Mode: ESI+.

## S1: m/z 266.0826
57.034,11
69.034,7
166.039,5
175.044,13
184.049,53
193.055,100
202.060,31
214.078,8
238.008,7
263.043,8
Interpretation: Low-mass fragments fit 69.034 C4H5O+, 57.034 C3H5O+. RT 115 s.

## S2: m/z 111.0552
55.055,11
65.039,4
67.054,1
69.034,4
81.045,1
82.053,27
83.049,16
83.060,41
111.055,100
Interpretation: Likely Imidazole-4-acetaldehyde, O=CCc1c[nH]cn1 (C5H6N2O, [M+H]+). Confidence 0.71. RT 117 s.
Peak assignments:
55.055 = C4H7+ loss of CN2O
69.034 = C4H5O+ loss of CH2N2
83.060 = C4H7N2+ loss of CO
111.055 = precursor
Candidates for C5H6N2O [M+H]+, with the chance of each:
Imidazole-4-acetaldehyde, O=CCc1c[nH]cn1 71%
1,2-dihydropyrazine-2-carbaldehyde, O=CC1C=NC=CN1 4%
none of these 25%

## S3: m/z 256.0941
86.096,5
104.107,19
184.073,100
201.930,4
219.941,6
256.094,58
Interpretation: Best ion formula, uncertain: C8H19NO6P+. Confidence 0.74. RT 120 s.
Peak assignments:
86.096 = C5H12N+
104.107 = C5H14NO+
184.073 = C5H15NO4P+ loss of C3H4O2
256.094 = precursor
Candidates, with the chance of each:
C[N+](C)(C)CCOP(=O)([O-])OCC(=O)CO as [M+H]+ (in silico) 11%
C[N+](C)(C)CCOP(=O)(O)OCCOC=O as [M+H]+ 3%
none of these 86%

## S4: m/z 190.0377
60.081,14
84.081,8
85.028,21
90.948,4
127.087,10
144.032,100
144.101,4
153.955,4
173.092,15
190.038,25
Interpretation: Tentative formulas, best first: C6H9ClN3O2+ (score 0.16, explains 40%). Losses from the precursor: CH2O2 to 144.032. Low-mass fragments fit 85.028 C4H5O2+. Often a marker: 85.028 (the acylcarnitine marker); isomers are possible. RT 121 s.

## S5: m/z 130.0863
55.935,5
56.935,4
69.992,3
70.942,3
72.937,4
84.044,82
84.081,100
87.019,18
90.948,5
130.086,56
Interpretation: Tentatively Pipecolic acid, O=C(O)C1CCCCN1 (C6H11NO2, [M+H]+). Confidence 0.68. RT 123 s.
Peak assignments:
84.044 = C4H6NO+ loss of C2H6O
84.081 = C5H10N+ loss of CH2O2
130.086 = precursor
Candidates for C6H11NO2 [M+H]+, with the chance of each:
Pipecolic acid, O=C(O)C1CCCCN1 68%
none of these 32%

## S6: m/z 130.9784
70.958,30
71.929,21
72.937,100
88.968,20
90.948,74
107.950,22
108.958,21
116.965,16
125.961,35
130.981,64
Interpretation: Likely inorganic or metal-containing ion. Confidence 0.80. RT 126 s.

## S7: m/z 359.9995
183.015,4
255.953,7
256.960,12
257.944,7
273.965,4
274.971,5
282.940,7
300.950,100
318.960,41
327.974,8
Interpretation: Likely inorganic or metal-containing ion. Confidence 0.80. RT 126 s.

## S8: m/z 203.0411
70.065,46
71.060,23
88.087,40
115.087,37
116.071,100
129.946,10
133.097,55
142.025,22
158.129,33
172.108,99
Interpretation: Best ion formula, uncertain: C5H7N4O5+. Another ion of the same compound would help confirm this. Much of the strong signal is not assigned to this ion. RT 127 s.

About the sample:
Species: Homo sapiens
Method: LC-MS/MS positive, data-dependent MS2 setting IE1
Material: plasma
Data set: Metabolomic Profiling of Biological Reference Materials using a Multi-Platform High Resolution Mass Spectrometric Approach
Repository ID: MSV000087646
